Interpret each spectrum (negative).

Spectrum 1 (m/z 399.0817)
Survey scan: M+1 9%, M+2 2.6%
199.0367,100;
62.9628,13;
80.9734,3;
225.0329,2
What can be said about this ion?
Possibly a dimer of the ion at 199.0367. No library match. Tentative formulas, best first: C11H19N4O10S- (score 0.16, explains 72%). Retention time: 5.7 min. Collision energy 35.

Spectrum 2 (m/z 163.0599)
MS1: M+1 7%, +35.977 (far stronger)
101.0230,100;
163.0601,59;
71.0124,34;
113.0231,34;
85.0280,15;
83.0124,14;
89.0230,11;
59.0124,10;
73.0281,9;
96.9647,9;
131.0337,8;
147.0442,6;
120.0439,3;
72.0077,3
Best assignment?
The ion is C6H11O5-. Retention time: 5.8 min. Collision energy 35.

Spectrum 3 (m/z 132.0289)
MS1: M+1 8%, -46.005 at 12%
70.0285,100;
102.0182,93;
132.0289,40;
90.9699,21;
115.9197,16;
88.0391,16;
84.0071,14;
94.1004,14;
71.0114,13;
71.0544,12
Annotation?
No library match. No formula scored well. Mass differences fit CH2O to 102.0182, CO2 to 88.0391. Retention time: 5.8 min. Collision energy 35.

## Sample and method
Species: Mus musculus
MS platform: Thermo Q Exactive Orbitrap
Time: embryonic day 15
Treatment: 13C-glucose infusion of dam for 3 hours
Material: fetal brain
Genotype: wild type dam
Health: normal pregnancy (euglycemic)
Study: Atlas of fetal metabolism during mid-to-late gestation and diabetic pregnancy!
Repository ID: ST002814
